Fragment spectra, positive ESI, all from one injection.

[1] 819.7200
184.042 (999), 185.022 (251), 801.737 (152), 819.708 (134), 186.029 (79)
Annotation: Ion formula probably C47H98N2O6P+. The selected precursor is its M+2 isotope peak. RT = 1485 s

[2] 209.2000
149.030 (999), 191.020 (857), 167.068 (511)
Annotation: Ion formula probably C13H25N2+. This scan alone may not settle the call. Some main peaks are unassigned, so the spectrum may be mixed. RT = 1485 s

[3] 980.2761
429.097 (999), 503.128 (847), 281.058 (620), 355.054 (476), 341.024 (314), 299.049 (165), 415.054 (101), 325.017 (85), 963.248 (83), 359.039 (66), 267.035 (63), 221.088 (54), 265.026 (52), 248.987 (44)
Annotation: Reads as siloxane background ion. This scan alone may not settle the call. RT = 1487 s

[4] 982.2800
429.117 (999, C22H21O9+), 281.071 (810), 505.133 (810, C24H25O12+), 431.107 (797), 503.099 (794), 430.133 (665, C18H24NO11+), 355.121 (618, C23H17NO3+•), 504.171 (541, C21H30NO13+), 341.069 (371, C21H11NO4+•), 283.079 (346), 282.075 (330), 357.113 (324, C23H17O4+), 299.090 (322, C17H15O5+), 356.129 (271, C23H18NO3+)
Annotation: Ion formula probably C43H52NO25+. This scan alone may not settle the call. RT = 1487 s

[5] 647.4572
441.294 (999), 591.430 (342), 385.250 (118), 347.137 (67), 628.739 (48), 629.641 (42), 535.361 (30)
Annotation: Ion formula probably C42H64O3P+. This scan alone may not settle the call. RT = 1498 s

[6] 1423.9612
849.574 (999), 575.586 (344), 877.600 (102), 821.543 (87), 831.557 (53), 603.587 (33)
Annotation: Ion formula probably C77H142NaO17P2+. This scan alone may not settle the call. Some main peaks are unassigned, so the spectrum may be mixed. RT = 1498 s

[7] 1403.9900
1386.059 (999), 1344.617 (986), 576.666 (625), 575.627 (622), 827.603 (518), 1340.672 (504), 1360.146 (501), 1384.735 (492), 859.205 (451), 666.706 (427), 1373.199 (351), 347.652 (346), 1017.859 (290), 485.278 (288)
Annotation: Ion formula probably C77H145O17P2+. Another ion of the same compound would help confirm this. RT = 1500 s

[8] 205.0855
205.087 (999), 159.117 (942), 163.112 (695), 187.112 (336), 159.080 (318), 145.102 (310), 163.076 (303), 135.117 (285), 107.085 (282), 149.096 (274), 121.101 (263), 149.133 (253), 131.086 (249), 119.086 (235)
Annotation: Ion formula probably C12H13O3+. This spectrum alone may not be enough to confirm it. RT = 1500 s

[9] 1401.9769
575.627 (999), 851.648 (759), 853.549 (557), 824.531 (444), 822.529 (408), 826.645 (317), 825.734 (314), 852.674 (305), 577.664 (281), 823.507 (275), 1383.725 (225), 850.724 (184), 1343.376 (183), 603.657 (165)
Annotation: Ion formula probably C77H143O17P2+. Another ion of the same compound would help confirm this. Some main peaks are unassigned, so the spectrum may be mixed. RT = 1505 s

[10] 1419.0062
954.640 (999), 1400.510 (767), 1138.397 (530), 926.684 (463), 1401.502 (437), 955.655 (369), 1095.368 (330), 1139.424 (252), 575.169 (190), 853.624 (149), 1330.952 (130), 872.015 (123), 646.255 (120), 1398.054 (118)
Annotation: Ion formula probably C77H146NO17P2+. Another ion of the same compound would help confirm this. RT = 1506 s

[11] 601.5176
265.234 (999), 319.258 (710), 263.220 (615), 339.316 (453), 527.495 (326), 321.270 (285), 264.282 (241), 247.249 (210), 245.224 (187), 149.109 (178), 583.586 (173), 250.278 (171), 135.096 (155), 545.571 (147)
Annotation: Ion formula probably C39H69O4+. This scan alone may not settle the call. Some main peaks are unassigned, so the spectrum may be mixed. RT = 1506 s

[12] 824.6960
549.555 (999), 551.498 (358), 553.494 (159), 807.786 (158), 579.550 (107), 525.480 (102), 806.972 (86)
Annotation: Ion formula probably C49H94NO8+. This scan alone may not settle the call. RT = 1510 s

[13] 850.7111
575.613 (999, C40H79O+), 551.513 (447), 579.531 (260), 833.670 (178)
Annotation: Ion formula probably C51H96NO8+. RT = 1512 s

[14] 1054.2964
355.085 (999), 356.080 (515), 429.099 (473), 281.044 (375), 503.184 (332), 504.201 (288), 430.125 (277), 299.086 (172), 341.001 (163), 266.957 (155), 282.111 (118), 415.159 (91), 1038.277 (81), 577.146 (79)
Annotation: Reads as siloxane background ion. This scan alone may not settle the call. RT = 1514 s

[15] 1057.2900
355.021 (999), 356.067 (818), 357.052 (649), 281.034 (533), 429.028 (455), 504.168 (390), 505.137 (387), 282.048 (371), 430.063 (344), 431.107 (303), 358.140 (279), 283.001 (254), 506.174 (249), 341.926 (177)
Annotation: Reads as siloxane background ion. This scan alone may not settle the call. RT = 1514 s

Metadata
Species: Homo sapiens
MS platform: LTQ Orbitrap Velos
Method: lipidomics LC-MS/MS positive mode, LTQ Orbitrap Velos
Treatment: Ebola virus infection
Time: 24 h
Extract: chloroform/methanol lipid phase (MPLEx)
Material: hepatocarcinoma cell line cells
Data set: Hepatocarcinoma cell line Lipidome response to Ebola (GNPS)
